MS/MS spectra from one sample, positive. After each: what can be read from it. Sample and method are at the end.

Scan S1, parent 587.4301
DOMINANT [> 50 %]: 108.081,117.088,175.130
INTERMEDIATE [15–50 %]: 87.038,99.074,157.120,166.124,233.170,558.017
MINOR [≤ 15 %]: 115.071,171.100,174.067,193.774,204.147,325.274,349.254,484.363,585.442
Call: Small ions: 108.081 C7H10N+. RT 6.8 min.

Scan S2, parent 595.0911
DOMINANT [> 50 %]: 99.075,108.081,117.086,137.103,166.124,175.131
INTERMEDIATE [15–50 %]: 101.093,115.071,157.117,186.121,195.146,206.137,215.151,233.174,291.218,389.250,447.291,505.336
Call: Small ions: 166.124 C10H16NO+, 108.081 C7H10N+. RT 6.9 min.

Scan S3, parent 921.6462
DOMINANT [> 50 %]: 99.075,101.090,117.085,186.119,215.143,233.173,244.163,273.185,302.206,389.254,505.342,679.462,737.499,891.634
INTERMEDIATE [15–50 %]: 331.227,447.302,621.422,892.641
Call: Precursor loses CH2O to 891.634. RT 6.9 min.

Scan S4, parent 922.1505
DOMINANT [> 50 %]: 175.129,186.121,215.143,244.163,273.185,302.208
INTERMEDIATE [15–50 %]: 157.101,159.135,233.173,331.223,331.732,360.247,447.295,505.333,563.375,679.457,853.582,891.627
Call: Small ions: 157.101 C12H13+. RT 6.9 min.

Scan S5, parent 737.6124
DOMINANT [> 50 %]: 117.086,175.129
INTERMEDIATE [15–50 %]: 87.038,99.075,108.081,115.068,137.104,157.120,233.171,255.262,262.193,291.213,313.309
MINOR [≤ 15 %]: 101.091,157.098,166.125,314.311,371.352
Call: Ion formula probably C41H85O10+. This scan alone may not settle the call. Much of the strong signal is not assigned to this ion. RT 7.0 min.

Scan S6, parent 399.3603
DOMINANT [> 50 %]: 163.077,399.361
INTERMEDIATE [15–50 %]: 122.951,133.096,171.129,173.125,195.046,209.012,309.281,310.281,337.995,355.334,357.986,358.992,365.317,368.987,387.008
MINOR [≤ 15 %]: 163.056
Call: Ion formula probably C28H47O+. This scan alone may not settle the call. RT 7.0 min.

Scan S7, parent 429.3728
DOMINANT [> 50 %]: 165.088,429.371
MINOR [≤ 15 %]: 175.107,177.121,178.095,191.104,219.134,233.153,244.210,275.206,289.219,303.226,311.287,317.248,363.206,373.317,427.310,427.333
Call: Ion formula probably C29H49O2+. RT 7.0 min.

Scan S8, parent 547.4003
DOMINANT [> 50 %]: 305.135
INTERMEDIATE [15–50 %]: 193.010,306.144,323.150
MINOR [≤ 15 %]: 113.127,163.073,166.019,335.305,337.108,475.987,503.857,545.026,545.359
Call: Tentatively Tris(2-ethylhexyl)trimellitate, CCCCC(CC)COC(=O)c1ccc(C(=O)OCC(CC)CCCC)c(C(=O)OCC(CC)CCCC)c1 or a related isomer (C33H54O6, [M+H]+). This scan alone may not settle the call. RT 7.2 min.
Annotated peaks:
163.073: C10H11O2+
305.135: C17H21O5+
323.150: C17H23O6+
Candidates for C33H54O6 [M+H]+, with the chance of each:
Tris(2-ethylhexyl)trimellitate, CCCCC(CC)COC(=O)c1ccc(C(=O)OCC(CC)CCCC)c(C(=O)OCC(CC)CCCC)c1, p=0.34
trioctyl benzene-1,2,4-tricarboxylate, CCCCCCCCOC(=O)c1ccc(C(=O)OCCCCCCCC)c(C(=O)OCCCCCCCC)c1, p=0.15
CCCCCC(C)COC(=O)c1ccc(C(=O)OCCC(C)CCCC)c(C(=O)OCCCCC(C)CC)c1, p=0.04
tris(2-methylheptyl) benzene-1,2,4-tricarboxylate, CCCCCC(C)COC(=O)c1ccc(C(=O)OCC(C)CCCCC)c(C(=O)OCC(C)CCCCC)c1, p=0.04
none of these, p=0.43

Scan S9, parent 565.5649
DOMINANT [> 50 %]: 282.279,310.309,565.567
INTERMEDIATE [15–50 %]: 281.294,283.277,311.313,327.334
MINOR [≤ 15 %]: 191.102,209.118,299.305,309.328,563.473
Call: Likely N-[2-(hexadecanoylamino)ethyl]octadecanamide, CCCCCCCCCCCCCCCCCC(=O)NCCNC(=O)CCCCCCCCCCCCCCC or a close isomer (C36H72N2O2, [M+H]+). RT 7.4 min.
Annotated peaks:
281.294: C18H37N2+
282.279: C18H36NO+
299.305: C18H39N2O+
310.309: C20H40NO+
327.334: C20H43N2O+
Candidates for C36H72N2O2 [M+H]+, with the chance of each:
N-[2-(hexadecanoylamino)ethyl]octadecanamide, CCCCCCCCCCCCCCCCCC(=O)NCCNC(=O)CCCCCCCCCCCCCCC, p=0.72
none of these, p=0.28

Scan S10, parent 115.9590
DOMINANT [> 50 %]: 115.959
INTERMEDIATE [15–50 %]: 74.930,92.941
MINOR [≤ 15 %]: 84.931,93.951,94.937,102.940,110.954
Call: Likely inorganic or metal-containing ion. RT 7.5 min.

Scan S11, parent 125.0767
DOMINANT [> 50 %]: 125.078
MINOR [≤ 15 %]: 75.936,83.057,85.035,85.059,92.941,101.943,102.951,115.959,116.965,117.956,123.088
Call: Likely inorganic or metal-containing ion. RT 7.5 min.

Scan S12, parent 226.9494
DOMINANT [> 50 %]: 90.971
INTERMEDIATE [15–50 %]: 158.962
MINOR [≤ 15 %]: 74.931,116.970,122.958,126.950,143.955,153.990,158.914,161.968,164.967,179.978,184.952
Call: Likely inorganic or metal-containing ion. This scan alone may not settle the call. RT 7.5 min.

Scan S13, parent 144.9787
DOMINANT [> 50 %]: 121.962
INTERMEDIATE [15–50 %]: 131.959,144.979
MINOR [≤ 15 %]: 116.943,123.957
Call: Likely inorganic or metal-containing ion. RT 7.5 min.

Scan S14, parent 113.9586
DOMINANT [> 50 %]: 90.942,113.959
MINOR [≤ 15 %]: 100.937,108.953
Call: Likely inorganic or metal-containing ion. This scan alone may not settle the call. RT 7.5 min.

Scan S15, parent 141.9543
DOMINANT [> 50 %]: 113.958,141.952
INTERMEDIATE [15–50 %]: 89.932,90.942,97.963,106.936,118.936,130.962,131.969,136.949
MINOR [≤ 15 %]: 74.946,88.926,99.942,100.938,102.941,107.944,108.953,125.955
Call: Likely inorganic or metal-containing ion. RT 7.6 min.

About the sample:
Source: Homo sapiens
MS platform: maXis
Material: skin
Clinical group: healthy
Project: DrugMetabolism
MassIVE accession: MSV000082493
